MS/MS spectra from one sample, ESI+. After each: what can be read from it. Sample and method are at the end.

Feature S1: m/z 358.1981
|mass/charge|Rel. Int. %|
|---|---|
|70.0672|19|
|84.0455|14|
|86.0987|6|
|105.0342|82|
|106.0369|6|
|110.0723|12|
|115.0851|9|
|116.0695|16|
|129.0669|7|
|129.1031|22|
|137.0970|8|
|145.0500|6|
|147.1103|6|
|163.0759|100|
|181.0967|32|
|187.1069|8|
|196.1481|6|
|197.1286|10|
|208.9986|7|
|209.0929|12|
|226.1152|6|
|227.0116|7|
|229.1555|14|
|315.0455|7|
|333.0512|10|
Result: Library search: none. No confident formula. Neutral losses: C5H7NO3 to 229.1555. Low-mass fragments fit 145.0500 C6H9O4+. RT 1.6 min.

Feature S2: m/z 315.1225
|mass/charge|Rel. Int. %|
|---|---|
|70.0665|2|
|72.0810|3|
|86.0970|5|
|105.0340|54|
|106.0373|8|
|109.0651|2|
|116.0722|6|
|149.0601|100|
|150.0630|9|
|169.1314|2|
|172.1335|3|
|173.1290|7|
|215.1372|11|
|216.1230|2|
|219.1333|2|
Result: Likely Diethylene glycol dibenzoate, O=C(OCCOCCOC(=O)c1ccccc1)c1ccccc1 (C18H18O5, [M+H]+). This scan alone may not settle the call. Estimated probability 0.87. RT 1.6 min.
Peak formulas, by exact mass: m/z 149.0601 C9H9O2+ (C9H10O3 lost) | m/z 105.0340 C7H5O+ benzoyl
Chance of each structure for C18H18O5 [M+H]+: 0.87 Diethylene glycol dibenzoate, O=C(OCCOCCOC(=O)c1ccccc1)c1ccccc1 | 0.13 not listed

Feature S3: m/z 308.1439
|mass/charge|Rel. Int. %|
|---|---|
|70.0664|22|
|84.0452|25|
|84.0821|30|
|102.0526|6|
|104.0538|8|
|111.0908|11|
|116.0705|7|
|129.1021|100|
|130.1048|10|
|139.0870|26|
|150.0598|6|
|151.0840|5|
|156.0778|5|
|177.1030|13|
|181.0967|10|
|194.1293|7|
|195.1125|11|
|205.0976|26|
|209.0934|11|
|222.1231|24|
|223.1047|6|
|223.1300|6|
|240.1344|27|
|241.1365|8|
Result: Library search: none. No confident formula. Low-mass fragments fit 139.0870 C7H11N2O+, 129.1021 C6H13N2O+, 116.0705 C5H10NO2+. RT 1.8 min.

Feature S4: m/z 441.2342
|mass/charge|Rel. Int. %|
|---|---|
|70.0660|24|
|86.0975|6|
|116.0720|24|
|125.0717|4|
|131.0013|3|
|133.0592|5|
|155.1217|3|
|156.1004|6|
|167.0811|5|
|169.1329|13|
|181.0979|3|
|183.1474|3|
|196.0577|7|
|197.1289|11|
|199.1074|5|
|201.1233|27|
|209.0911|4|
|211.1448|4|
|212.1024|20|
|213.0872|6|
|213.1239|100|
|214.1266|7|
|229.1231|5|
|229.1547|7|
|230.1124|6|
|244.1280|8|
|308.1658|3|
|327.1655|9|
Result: Ion C20H33N4O7+, likely [M+H]+ of C20H32N4O7; structure open. Estimated probability 0.74. RT 2.0 min.
Peak formulas, by exact mass: m/z 327.1655 C14H23N4O5+ (C6H10O2 lost) | m/z 229.1547 C11H21N2O3+ | m/z 229.1231 C15H17O2+ | m/z 213.1239 C10H17N2O3+ | m/z 213.0872 C9H13N2O4+ | m/z 212.1024 C9H14N3O3+ | m/z 211.1448 C11H19N2O2+ | m/z 201.1233 C9H17N2O3+ | m/z 199.1074 C9H15N2O3+ | m/z 197.1289 C10H17N2O2+ | m/z 169.1329 C9H17N2O+ | m/z 167.0811 C8H11N2O2+ | m/z 70.0660 C4H8N+

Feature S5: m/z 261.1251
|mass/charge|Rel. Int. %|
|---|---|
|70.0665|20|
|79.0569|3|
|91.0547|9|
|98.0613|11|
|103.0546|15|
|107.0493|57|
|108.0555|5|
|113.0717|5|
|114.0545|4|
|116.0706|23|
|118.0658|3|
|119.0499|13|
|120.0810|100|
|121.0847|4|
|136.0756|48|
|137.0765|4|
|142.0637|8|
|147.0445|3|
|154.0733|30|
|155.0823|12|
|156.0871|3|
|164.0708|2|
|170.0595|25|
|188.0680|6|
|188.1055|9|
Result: Tentatively cyclo(tyrosyl-prolyl), O=C1NC(Cc2ccc(O)cc2)C(=O)N2CCCC12 or a related isomer (C14H16N2O3, [M+H]+). Estimated probability 0.53. RT 1.8 min.
Peak formulas, by exact mass: m/z 170.0595 C11H8NO+ (C3H9NO2 lost) | m/z 155.0823 C7H11N2O2+ (C7H6O lost) | m/z 154.0733 C7H10N2O2+• | m/z 136.0756 C8H10NO+ (C6H7NO2 lost) | m/z 120.0810 C8H10N+ (C6H7NO3 lost) | m/z 119.0499 C8H7O+ (C6H10N2O2 lost) | m/z 116.0706 C5H10NO2+ (C9H7NO lost) | m/z 114.0545 C5H8NO2+ (C9H9NO lost) | m/z 113.0717 C5H9N2O+ (C9H8O2 lost) | m/z 107.0493 C7H7O+ (C7H10N2O2 lost) | m/z 103.0546 C8H7+ (C6H10N2O3 lost) | m/z 91.0547 C7H7+ (C7H10N2O3 lost)
Chance of each structure for C14H16N2O3 [M+H]+: 0.20 cyclo(tyrosyl-prolyl), O=C1NC(Cc2ccc(O)cc2)C(=O)N2CCCC12 | 0.80 not listed

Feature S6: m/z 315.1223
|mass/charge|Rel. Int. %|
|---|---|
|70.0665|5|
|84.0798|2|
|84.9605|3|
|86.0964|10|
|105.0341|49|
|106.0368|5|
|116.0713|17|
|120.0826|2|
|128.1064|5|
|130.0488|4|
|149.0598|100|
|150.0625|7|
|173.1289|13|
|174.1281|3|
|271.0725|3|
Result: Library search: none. No confident formula. Low-mass fragments fit 173.1289 C8H17N2O2+, 86.0964 C5H12N+. RT 1.7 min.

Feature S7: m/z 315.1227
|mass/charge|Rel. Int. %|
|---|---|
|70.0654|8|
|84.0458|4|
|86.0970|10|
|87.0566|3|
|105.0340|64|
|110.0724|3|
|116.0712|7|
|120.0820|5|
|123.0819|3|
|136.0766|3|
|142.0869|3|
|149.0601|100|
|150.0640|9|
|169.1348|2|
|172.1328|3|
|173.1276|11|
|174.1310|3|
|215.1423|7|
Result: Tentatively Diethylene glycol dibenzoate, O=C(OCCOCCOC(=O)c1ccccc1)c1ccccc1 (C18H18O5, [M+H]+). Estimated probability 0.67. RT 1.6 min.
Peak formulas, by exact mass: m/z 215.1423 C15H19O+ (C3O4 lost) | m/z 149.0601 C9H9O2+ (C9H10O3 lost) | m/z 105.0340 C7H5O+
Chance of each structure for C18H18O5 [M+H]+: 0.67 Diethylene glycol dibenzoate, O=C(OCCOCCOC(=O)c1ccccc1)c1ccccc1 | 0.33 not listed

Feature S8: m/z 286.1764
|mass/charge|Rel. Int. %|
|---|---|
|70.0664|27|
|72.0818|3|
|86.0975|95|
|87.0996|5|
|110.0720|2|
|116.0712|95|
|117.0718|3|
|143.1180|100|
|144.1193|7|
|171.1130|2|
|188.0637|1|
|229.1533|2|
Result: Ion C13H24N3O4+, likely [M+H]+ of C13H23N3O4; structure open. Class: Carboxylic acids and derivatives. This scan alone may not settle the call. Estimated probability 0.93. RT 2.2 min.
Peak formulas, by exact mass: m/z 143.1180 C7H15N2O+ (C6H9NO3 lost) | m/z 116.0712 C5H10NO2+ (C8H14N2O2 lost) | m/z 86.0975 C5H12N+
Chance of each structure for C13H23N3O4 [M+H]+: 0.45 Gly-Ile-Pro, CCC(C)C(NC(=O)CN)C(=O)N1CCCC1C(=O)O | 0.06 Gly-Leu-Pro, CC(C)CC(NC(=O)CN)C(=O)N1CCCC1C(=O)O | 0.49 not listed

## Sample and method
Sample origin: Homo sapiens
MS platform: maXis
Preparation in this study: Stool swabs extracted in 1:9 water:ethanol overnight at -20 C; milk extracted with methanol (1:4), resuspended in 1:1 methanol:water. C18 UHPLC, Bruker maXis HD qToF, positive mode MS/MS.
Clinical group: preterm infant
Method: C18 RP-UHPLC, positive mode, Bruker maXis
Material: milk feed
Project: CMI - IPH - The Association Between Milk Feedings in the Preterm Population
